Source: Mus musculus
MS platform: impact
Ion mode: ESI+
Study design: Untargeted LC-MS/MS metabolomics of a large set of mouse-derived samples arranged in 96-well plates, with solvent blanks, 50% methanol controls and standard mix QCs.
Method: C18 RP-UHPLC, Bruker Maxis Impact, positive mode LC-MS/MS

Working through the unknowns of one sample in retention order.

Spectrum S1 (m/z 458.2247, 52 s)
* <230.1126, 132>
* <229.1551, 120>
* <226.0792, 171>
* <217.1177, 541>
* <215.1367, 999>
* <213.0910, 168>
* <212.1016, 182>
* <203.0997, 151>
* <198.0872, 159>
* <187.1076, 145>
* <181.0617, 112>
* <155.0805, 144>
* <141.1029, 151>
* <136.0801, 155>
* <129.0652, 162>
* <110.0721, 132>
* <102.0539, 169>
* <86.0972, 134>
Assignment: Low-mass fragments fit 155.0805 C7H11N2O2+, 129.0652 C5H9N2O2+, 102.0539 C4H8NO2+. Formula: undetermined. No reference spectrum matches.

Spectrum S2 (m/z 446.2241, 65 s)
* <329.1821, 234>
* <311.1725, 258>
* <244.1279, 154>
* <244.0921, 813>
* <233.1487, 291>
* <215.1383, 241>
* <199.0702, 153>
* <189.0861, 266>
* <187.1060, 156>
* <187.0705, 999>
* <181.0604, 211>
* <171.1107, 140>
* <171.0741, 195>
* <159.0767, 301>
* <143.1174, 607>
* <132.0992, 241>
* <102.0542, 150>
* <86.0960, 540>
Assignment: Best ion formula, uncertain: C18H32N5O8+. (p = 0.54).
Peak assignments: 86.0960: C5H12N+; 102.0542: C4H8NO2+; 143.1174: C7H15N2O+; 171.0741: C5H9N5O2+•; 181.0604: C8H9N2O3+; 187.0705: C7H11N2O4+; 187.1060: C8H15N2O3+; 189.0861: C7H13N2O4+; 199.0702: C8H11N2O4+; 215.1383: C10H19N2O3+; 233.1487: C10H21N2O4+; 244.0921: C9H14N3O5+; 244.1279: C10H18N3O4+; 311.1725: C17H21N5O+•

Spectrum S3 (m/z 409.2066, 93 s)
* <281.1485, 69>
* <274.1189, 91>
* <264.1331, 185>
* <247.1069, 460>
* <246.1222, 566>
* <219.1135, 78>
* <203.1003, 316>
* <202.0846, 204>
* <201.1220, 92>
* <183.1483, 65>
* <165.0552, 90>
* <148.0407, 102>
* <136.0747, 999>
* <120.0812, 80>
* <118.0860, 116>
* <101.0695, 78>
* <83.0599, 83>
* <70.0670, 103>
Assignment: Low-mass fragments fit 118.0860 C5H12NO2+, 83.0599 C4H7N2+. Formula: undetermined. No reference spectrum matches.
